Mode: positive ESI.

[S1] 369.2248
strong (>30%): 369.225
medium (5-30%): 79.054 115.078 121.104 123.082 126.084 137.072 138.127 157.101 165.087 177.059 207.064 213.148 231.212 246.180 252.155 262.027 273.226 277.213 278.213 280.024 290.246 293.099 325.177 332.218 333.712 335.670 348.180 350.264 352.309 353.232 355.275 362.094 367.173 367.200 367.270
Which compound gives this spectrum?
Tentative composition C18H34NaO6+. Another ion of the same compound would help confirm this. Much of the strong signal is not assigned to this ion. Observed at 286 s.

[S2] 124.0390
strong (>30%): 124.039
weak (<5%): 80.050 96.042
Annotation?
Tentatively nicotinic acid, O=C(O)c1cccnc1 (C6H5NO2, [M+H]+). Likely class: Pyridines and derivatives. Observed at 288 s.
Structure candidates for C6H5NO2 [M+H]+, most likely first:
- 65% nicotinic acid, O=C(O)c1cccnc1
- 18% Isonicotinic acid, O=C(O)c1ccncc1
- 17% other
Peak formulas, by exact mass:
- 124.039: precursor
- 80.050: C5H6N+ (loss of CO2)

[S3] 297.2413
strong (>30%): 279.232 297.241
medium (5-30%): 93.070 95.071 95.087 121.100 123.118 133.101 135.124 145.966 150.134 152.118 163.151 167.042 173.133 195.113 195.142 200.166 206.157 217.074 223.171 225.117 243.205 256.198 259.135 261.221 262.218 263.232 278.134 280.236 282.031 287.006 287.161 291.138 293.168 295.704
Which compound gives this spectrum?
Ion formula C18H33O3+; adduct and structure open. Observed at 291 s.

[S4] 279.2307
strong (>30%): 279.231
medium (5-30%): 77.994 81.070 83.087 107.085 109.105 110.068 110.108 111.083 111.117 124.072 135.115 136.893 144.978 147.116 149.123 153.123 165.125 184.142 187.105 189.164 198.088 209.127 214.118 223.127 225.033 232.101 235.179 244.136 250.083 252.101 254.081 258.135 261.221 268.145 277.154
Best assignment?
Ion formula C18H31O2+; adduct and structure open. Observed at 291 s.

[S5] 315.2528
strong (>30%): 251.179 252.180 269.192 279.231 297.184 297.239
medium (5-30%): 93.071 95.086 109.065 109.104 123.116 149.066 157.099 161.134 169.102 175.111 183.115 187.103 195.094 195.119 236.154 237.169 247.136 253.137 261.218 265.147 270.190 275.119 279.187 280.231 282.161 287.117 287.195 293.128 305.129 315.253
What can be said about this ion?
Tentative composition C18H35O4+. Much of the strong signal is not assigned to this ion. Observed at 292 s.

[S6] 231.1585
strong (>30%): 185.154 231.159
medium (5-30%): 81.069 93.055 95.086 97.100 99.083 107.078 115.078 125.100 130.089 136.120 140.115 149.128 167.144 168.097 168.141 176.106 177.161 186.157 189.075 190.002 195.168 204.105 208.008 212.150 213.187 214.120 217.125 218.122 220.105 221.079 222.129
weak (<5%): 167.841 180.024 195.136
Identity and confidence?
Ion formula C12H23O4+; adduct and structure open. Observed at 293 s.

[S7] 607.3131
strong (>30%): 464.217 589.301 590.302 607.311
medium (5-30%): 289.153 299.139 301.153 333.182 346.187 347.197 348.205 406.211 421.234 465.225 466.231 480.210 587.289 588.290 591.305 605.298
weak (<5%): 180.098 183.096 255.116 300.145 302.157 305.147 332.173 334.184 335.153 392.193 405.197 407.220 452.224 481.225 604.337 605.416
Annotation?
C33H43N4O7+; most likely C33H42N4O7 as [M+H]+. No structure assigned. Likely class: Tetrapyrroles and derivatives. This scan alone may not settle the call. Observed at 296 s.
Peak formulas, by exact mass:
- 607.311: precursor
- 589.301: C33H41N4O6+ (loss of H2O)
- 480.210: C26H30N3O6+ (loss of C7H13NO)
- 465.225: C28H33O6+ (loss of C5H10N4O)
- 464.217: C26H30N3O5+ (loss of C7H13NO2)
- 421.234: C22H33N2O6+ (loss of C11H10N2O)
- 406.211: C24H28N3O3+
- 348.205: C22H26N3O+
- 347.197: C19H27N2O4+
- 346.187: C16H28NO7+
- 333.182: C18H25N2O4+
- 301.153: C17H21N2O3+
- 299.139: C17H19N2O3+
- 180.098: C5H14N3O4+

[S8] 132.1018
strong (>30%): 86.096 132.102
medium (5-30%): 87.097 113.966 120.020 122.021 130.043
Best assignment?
Ion formula C6H14NO2+; adduct and structure open. This scan alone may not settle the call. Observed at 297 s.

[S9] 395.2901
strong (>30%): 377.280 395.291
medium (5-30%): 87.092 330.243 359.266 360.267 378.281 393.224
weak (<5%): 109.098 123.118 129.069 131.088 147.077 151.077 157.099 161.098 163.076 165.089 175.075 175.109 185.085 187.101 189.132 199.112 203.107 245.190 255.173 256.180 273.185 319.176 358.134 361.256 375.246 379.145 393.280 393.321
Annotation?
C22H39N2O4+; most likely C22H38N2O4 as [M+H]+. No structure assigned. This scan alone may not settle the call. Observed at 298 s.
Peak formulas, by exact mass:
- 395.291: precursor
- 377.280: C22H37N2O3+ (loss of H2O)
- 330.243: C21H32NO2+ (loss of CH7NO2)
- 199.112: C14H15O+ (loss of C8H24N2O3)
- 175.075: C11H11O2+
- 163.076: C10H11O2+
- 129.069: C10H9+
- 87.092: C4H11N2+

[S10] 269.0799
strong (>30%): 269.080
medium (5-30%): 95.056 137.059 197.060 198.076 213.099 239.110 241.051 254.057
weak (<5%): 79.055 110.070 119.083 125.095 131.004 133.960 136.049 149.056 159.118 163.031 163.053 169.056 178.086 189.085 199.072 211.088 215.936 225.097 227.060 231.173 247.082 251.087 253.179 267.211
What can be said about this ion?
Tentative composition C16H13O4+. Observed at 299 s.

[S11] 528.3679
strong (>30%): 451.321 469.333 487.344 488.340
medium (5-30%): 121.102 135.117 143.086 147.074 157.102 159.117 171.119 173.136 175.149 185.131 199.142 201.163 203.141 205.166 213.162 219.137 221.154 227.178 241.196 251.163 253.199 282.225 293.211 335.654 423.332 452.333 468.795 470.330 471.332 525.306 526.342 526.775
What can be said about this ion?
Tentative composition C32H50NO5+. Observed at 300 s.
Peak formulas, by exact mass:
- 487.344: C30H47O5+ (loss of C2H3N)
- 471.332: C29H45NO4+•
- 469.333: C30H45O4+ (loss of C2H5NO)
- 451.321: C30H43O3+ (loss of C2H7NO2)
- 423.332: C25H45NO4+•
- 293.211: C18H29O3+
- 251.163: C15H23O3+
- 241.196: C18H25+
- 227.178: C17H23+
- 221.154: C14H21O2+
- 219.137: C14H19O2+
- 201.163: C15H21+
- 159.117: C12H15+
- 143.086: C11H11+
- 135.117: C10H15+
- 121.102: C9H13+

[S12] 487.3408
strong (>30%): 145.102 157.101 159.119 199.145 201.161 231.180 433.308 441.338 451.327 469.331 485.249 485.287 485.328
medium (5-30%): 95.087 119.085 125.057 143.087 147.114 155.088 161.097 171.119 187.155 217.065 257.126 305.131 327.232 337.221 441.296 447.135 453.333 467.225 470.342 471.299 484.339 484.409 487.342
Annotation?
Ion formula C30H47O5+; adduct and structure open. Observed at 302 s.

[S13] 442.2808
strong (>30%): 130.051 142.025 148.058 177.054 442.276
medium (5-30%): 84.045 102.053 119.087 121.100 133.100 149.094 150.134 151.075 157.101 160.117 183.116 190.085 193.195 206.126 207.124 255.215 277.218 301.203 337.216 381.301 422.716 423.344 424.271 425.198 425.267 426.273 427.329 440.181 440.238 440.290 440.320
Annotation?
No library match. Formula: undetermined. Losses from the precursor: H2O to 424.271. Fragments with one fitting formula: 157.101 C12H13+, 133.100 C10H13+, 84.045 C4H6NO+. Commonly read as 84.045 (glutamate or glutamine fragment), though other structures fit. Observed at 302 s.

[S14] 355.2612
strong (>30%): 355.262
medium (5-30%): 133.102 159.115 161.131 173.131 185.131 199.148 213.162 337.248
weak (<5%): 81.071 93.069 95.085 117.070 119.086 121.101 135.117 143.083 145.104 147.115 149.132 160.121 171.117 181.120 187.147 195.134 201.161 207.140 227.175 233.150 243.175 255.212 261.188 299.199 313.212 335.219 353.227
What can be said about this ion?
Ion formula C24H35O2+; adduct and structure open. Observed at 305 s.

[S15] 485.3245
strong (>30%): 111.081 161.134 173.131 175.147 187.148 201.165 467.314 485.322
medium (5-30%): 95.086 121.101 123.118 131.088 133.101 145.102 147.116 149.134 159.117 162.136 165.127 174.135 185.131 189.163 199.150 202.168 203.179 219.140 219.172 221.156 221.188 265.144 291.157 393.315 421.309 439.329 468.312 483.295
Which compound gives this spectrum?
C30H45O5+; most likely C30H44O5 as [M+H]+. No structure assigned. Observed at 308 s.
Peak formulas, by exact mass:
- 485.322: precursor
- 467.314: C30H43O4+ (loss of H2O)
- 421.309: C29H41O2+ (loss of CH2O2 + H2O)
- 393.315: C28H41O+ (loss of C2H4O4)
- 265.144: C15H21O4+
- 203.179: C15H23+
- 201.165: C15H21+
- 189.163: C14H21+
- 187.148: C14H19+
- 185.131: C14H17+
- 175.147: C13H19+
- 165.127: C11H17O+
- 159.117: C12H15+
- 147.116: C11H15+
- 133.101: C10H13+
- 121.101: C9H13+
- 111.081: C7H11O+
- 95.086: C7H11+

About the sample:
Sample origin: Mus musculus
Instrument: maXis
Extract: ethanol-water (9:1)
Genotype: wild type
Treatment: normal chow diet
Antibiotics: none
Method: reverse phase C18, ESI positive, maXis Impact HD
Material: feces
Strain: C57Bl/6
Time: 6 months
Dataset: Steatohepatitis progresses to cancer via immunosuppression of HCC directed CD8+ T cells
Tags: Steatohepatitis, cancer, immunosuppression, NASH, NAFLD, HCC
